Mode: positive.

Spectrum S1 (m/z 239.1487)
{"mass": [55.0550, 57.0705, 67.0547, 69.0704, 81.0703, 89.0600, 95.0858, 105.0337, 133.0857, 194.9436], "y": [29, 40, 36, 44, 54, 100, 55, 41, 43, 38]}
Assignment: Tentative composition C10H23O6+. tR 2.2 min.
Fragment ions: m/z 55.0550 C4H7+; m/z 57.0705 C4H9+; m/z 67.0547 C5H7+; m/z 69.0704 C5H9+; m/z 81.0703 C6H9+; m/z 89.0600 C4H9O2+; m/z 95.0858 C7H11+; m/z 105.0337 C7H5O+; m/z 133.0857 C6H13O3+
Structure candidates for C10H22O6 [M+H]+, most likely first: pentaethylene glycol, OCCOCCOCCOCCOCCO: 0.18; not listed: 0.82

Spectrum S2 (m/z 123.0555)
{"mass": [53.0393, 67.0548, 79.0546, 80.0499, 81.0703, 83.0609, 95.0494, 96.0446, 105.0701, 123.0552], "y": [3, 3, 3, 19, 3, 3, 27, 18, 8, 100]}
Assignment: Ion formula C6H7N2O+; adduct and structure open. tR 2.2 min.

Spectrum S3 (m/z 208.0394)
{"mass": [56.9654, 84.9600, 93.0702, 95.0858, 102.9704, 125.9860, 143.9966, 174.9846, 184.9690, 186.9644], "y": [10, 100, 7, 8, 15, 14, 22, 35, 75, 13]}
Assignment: Reads as calcium adduct ion (CaC7H10N3O2+). tR 2.2 min.

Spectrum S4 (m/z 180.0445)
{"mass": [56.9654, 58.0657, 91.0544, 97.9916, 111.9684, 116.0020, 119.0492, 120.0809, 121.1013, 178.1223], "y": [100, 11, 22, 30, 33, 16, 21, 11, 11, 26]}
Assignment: Fragments with one fitting formula: 58.0657 C3H8N+. No formula scored well. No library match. tR 2.4 min.

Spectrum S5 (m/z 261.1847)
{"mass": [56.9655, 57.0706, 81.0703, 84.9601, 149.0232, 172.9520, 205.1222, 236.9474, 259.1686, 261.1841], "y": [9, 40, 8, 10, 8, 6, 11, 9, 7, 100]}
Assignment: Tentative composition C17H25O2+. tR 2.2 min.
Fragment ions: m/z 57.0706 C4H9+; m/z 81.0703 C6H9+; m/z 205.1222 C13H17O2+ loss of C4H8; m/z 261.1841 C17H25O2+ (precursor)

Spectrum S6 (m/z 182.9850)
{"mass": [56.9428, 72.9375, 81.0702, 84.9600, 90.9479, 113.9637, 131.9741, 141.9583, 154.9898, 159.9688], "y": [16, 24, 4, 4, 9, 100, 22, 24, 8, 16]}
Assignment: Likely inorganic or metal-containing ion. tR 2.5 min.

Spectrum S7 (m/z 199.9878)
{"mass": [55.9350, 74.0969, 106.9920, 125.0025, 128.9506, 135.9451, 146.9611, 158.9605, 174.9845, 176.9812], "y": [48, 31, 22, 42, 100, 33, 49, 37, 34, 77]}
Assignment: Likely inorganic or metal-containing ion. tR 2.2 min.

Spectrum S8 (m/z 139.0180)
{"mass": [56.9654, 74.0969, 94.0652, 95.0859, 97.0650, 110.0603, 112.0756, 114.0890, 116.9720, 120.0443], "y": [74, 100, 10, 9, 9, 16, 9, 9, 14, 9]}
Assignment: No formula scored well. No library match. tR 2.5 min.

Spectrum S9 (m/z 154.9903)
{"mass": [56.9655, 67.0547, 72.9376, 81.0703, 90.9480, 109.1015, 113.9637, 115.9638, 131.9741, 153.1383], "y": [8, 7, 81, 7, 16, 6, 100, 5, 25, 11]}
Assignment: Reads as iron adduct ion (FeC4H7N2O+). tR 2.2 min.

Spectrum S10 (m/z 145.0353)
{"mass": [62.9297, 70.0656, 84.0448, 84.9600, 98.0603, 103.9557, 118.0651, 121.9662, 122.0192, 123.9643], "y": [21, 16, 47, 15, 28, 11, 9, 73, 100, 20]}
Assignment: Likely inorganic or metal-containing ion. A better scan would help confirm this. tR 2.1 min.

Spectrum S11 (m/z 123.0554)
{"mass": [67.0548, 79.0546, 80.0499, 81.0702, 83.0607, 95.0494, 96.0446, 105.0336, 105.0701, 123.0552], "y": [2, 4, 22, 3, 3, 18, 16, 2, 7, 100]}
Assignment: [M+H]+ of C6H6N2O; a weak lead is Nicotinamide, NC(=O)c1cccnc1 or something close to it. Likely class: Pyridines and derivatives. tR 2.4 min.
Fragment ions: m/z 67.0548 C5H7+ loss of CN2O; m/z 80.0499 C5H6N+ loss of HNCO; m/z 96.0446 C5H6NO+ loss of HCN; m/z 123.0552 C6H7N2O+ (precursor)
Structure candidates for C6H6N2O [M+H]+, most likely first: Nicotinamide, NC(=O)c1cccnc1: 0.44; not listed: 0.56

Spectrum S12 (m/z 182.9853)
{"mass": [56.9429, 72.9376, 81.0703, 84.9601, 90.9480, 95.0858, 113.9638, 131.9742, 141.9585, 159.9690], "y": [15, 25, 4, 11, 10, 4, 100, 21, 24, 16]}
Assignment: Likely inorganic or metal-containing ion. tR 2.2 min.

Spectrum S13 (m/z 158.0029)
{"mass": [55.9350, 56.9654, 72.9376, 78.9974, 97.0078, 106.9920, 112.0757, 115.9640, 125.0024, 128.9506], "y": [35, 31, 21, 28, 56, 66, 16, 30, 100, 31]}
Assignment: Likely inorganic or metal-containing ion. A better scan would help confirm this. tR 2.3 min.

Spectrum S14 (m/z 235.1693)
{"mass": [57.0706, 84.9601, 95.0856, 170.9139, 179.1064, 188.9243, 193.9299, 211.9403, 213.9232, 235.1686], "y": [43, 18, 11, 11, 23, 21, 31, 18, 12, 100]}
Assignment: Ion C15H23O2+, likely [M+H]+ of C15H22O2; structure open. tR 2.2 min.

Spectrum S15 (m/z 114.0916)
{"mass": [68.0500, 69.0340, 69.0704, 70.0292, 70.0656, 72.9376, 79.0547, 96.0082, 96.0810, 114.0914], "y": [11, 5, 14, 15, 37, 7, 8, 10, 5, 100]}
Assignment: Ion C6H12NO+, likely [M+H]+ of C6H11NO; structure open. tR 2.5 min.
Fragment ions: m/z 68.0500 C4H6N+ loss of C2H6O; m/z 69.0340 C4H5O+ loss of C2H7N; m/z 69.0704 C5H9+ loss of CH3NO; m/z 70.0292 C3H4NO+ loss of C3H8; m/z 70.0656 C4H8N+ loss of C2H4O; m/z 79.0547 C6H7+ loss of H2O + NH3; m/z 96.0810 C6H10N+ loss of H2O; m/z 114.0914 C6H12NO+ (precursor)

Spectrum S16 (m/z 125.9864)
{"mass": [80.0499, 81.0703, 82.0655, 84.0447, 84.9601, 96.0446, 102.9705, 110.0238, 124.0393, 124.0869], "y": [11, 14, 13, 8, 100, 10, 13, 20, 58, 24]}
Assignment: No formula scored well. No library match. tR 2.2 min.

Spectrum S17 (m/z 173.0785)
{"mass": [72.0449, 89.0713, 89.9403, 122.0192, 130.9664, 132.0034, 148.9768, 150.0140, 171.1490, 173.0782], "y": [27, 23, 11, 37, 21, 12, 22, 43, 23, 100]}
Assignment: No formula scored well. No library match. tR 2.2 min.

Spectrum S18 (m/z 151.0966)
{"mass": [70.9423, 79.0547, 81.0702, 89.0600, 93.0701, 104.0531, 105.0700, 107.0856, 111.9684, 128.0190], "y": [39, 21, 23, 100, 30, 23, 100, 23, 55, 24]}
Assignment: Tentative composition C6H15O4+. A better scan would help confirm this. Much of the strong signal is not assigned to this ion. tR 2.5 min.

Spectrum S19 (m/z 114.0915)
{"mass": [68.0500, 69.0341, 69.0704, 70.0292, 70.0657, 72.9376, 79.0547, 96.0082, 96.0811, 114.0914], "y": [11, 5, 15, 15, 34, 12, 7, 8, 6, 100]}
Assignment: Ion C6H12NO+, likely [M+H]+ of C6H11NO; structure open. tR 2.3 min.
Fragment ions: m/z 68.0500 C4H6N+ loss of C2H6O; m/z 69.0341 C4H5O+ loss of C2H7N; m/z 69.0704 C5H9+ loss of CH3NO; m/z 70.0292 C3H4NO+ loss of C3H8; m/z 70.0657 C4H8N+ loss of C2H4O; m/z 79.0547 C6H7+ loss of H2O + NH3; m/z 96.0811 C6H10N+ loss of H2O; m/z 114.0914 C6H12NO+ (precursor)
Structure candidates, most likely first: Caprolactam, OC1=NCCCCC1 as [M+H]+: 0.18; Aminocaproic acid, NCCCCCC(=O)O as [M+H-H2O]+: 0.04; not listed: 0.78

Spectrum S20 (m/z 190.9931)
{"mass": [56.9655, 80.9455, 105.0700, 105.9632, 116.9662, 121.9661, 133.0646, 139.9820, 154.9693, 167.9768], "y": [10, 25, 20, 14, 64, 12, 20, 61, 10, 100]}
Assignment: Likely inorganic or metal-containing ion. tR 2.2 min.

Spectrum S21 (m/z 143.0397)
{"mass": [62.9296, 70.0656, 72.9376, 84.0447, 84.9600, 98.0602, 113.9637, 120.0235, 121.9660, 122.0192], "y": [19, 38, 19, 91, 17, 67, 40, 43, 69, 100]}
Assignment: Fragments with one fitting formula: 98.0602 C5H8NO+, 84.0447 C4H6NO+, 70.0656 C4H8N+. Often a marker: 84.0447 (glutamate or glutamine fragment), 70.0656 (proline immonium); isomers are possible. No formula scored well. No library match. tR 2.1 min.

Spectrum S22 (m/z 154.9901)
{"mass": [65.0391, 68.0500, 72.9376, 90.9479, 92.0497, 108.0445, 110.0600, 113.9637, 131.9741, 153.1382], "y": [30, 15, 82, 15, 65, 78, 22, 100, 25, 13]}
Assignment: Reads as iron adduct ion (FeC4H7N2O+). A better scan would help confirm this. tR 2.4 min.

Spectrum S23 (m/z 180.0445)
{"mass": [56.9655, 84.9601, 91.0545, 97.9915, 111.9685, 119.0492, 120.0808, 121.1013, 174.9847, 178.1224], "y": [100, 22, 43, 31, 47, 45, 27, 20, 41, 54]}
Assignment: No formula scored well. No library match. tR 2.2 min.

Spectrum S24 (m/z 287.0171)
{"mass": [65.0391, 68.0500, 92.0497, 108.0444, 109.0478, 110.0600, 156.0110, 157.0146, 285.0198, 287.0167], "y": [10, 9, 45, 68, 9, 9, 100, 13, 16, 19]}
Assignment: Fragments with one fitting formula: 110.0600 C6H8NO+, 108.0444 C6H6NO+, 68.0500 C4H6N+, 65.0391 C5H5+. No formula scored well. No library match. tR 2.4 min.

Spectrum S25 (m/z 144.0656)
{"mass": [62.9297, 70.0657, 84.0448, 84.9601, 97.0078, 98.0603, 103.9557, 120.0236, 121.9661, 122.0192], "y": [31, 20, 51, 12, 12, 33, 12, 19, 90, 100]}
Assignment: Ion formula C6H10NO3+; adduct and structure open. A better scan would help confirm this. Much of the strong signal is not assigned to this ion. tR 2.2 min.

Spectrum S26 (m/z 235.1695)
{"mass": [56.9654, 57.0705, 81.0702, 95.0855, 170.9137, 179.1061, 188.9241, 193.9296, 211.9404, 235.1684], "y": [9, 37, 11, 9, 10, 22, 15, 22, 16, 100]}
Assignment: Ion C15H23O2+, likely [M+H]+ of C15H22O2; structure open. tR 2.5 min.
Fragment ions: m/z 57.0705 C4H9+; m/z 81.0702 C6H9+; m/z 95.0855 C7H11+; m/z 179.1061 C11H15O2+ loss of C4H8; m/z 235.1684 C15H23O2+ (precursor)
Structure candidates for C15H22O2 [M+H]+, most likely first: 3,5-Ditert-butyl-4-hydroxybenzaldehyde, CC(C)(C)c1cc(C=O)cc(C(C)(C)C)c1O: 0.17; 3,5-Di-tert-butylsalicylaldehyde, CC(C)(C)c1cc(C=O)c(O)c(C(C)(C)C)c1: 0.13; 3,5-Di-tert-butylbenzoic acid, CC(C)(C)c1cc(C(=O)O)cc(C(C)(C)C)c1: 0.06; not listed: 0.64

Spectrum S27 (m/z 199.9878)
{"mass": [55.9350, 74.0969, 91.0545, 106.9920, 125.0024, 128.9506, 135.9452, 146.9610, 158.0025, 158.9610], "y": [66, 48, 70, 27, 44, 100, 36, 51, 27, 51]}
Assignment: Reads as iron adduct ion (FeC5H8N2O3+). tR 2.4 min.

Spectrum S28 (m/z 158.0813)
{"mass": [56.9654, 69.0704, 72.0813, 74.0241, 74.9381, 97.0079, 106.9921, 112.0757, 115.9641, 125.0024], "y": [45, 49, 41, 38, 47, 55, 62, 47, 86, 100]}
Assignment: Ion C7H12NO3+, likely [M+H]+ of C7H11NO3; structure open. tR 2.5 min.

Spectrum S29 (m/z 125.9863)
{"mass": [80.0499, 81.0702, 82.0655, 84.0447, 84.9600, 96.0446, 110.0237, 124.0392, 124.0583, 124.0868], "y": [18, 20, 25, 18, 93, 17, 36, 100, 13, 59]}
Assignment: No formula scored well. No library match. tR 2.4 min.

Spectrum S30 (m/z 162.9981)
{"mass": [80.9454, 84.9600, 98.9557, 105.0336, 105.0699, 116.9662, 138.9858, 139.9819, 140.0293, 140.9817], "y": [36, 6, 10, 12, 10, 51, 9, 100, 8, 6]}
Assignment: Likely inorganic or metal-containing ion. tR 2.2 min.

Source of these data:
Acquired on: Q Exactive Plus
Method: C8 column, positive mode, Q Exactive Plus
Run type: pooled QC
Data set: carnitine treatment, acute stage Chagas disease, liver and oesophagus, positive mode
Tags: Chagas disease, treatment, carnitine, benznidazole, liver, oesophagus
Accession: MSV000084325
